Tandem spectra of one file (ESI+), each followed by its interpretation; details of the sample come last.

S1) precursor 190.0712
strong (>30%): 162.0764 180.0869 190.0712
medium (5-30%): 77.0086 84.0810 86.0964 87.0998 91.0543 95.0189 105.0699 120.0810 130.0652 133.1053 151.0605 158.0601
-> Precursor loses CO to 162.0764. Low-mass fragments fit 162.0764 C6H12NO4+, 120.0810 C8H10N+, 86.0964 C5H12N+, 84.0810 C5H10N+. Formula: undetermined. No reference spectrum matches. Observed at 0.7 min.

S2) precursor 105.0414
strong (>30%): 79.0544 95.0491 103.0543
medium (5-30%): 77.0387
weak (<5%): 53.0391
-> Formula: undetermined. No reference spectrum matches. Observed at 0.8 min.

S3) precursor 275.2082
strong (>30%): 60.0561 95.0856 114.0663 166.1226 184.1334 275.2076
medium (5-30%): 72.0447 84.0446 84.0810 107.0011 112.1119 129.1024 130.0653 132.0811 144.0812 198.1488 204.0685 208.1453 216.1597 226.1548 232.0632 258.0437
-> Tentative formulas, best first: C12H27N4O3+ 0.81. If right, neutral C12H26N4O3, [M+H]+. If C12H27N4O3+: main product ions: 226.1548 C11H20N3O2+, 216.1597 C11H22NO3+, 208.1453 C11H18N3O+, 198.1488 C11H20NO2+, 184.1334 C10H18NO2+, 166.1226 C10H16NO+, 144.0812 C10H10N+, 132.0811 C9H10N+, 130.0653 C9H8N+, 129.1024 C6H13N2O+, 114.0663 C4H8N3O+, 112.1119 C7H14N+, 95.0856 C7H11+, 84.0810 C5H10N+, 84.0446 C4H6NO+, 72.0447 C3H6NO+. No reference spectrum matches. Observed at 1.0 min.

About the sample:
Source given for the study: environmental samples
Instrument: Q Exactive
Method: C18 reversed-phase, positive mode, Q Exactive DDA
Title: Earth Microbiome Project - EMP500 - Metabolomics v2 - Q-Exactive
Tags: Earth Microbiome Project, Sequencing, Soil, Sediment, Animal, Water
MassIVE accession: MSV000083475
